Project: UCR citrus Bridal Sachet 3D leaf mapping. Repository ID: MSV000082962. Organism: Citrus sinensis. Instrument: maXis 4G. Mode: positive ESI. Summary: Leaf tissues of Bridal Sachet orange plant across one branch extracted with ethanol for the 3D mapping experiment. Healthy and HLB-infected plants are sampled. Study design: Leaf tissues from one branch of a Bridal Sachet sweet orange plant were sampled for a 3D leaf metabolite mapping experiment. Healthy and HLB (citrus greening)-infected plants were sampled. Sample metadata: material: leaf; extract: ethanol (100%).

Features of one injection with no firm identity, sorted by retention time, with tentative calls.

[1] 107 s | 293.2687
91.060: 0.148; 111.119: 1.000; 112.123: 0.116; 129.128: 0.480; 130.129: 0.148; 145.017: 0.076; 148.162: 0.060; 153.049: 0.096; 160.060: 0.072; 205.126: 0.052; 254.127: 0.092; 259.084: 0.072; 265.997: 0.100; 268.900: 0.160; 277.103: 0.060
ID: Best ion formula, uncertain: C16H37O4+. This scan alone may not settle the call. Much of the strong signal is not assigned to this ion.

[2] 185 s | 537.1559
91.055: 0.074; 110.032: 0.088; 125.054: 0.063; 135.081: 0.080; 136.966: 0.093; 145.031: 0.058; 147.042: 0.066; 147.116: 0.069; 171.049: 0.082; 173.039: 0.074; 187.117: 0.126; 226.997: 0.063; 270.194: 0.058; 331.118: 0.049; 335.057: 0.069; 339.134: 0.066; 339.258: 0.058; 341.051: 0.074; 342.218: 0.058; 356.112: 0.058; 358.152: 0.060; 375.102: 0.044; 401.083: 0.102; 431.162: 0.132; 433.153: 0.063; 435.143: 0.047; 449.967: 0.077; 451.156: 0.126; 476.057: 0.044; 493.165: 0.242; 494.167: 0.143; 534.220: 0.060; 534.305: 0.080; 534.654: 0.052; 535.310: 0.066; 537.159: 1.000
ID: Best ion formula, uncertain: C23H30NaO13+.
Peaks:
91.055 = C7H7+
135.081 = C9H11O+
147.116 = C11H15+
171.049 = C4H11O7+
331.118 = C18H19O6+
341.051 = C14H13O10+
375.102 = C17H20NaO8+
431.162 = C21H28NaO8+
451.156 = C20H28NaO10+
493.165 = C22H30NaO11+
537.159 = C23H30NaO13+ (precursor)

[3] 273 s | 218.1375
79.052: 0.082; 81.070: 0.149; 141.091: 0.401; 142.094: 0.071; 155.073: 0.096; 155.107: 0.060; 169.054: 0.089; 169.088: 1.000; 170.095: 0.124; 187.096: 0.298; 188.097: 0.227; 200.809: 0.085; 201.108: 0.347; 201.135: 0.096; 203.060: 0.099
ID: Best ion formula, uncertain: C10H20NO4+. This ion alone may not settle the call.

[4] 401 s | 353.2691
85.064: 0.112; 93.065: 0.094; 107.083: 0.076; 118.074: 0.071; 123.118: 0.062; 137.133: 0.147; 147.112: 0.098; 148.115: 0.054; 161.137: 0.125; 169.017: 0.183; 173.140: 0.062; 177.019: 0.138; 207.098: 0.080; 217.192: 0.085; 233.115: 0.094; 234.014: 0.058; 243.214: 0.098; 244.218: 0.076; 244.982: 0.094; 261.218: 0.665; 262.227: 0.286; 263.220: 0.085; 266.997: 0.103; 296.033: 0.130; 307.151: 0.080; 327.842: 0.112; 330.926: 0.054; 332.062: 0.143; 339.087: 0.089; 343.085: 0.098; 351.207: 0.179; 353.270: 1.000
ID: Best ion formula, uncertain: C21H37O4+.
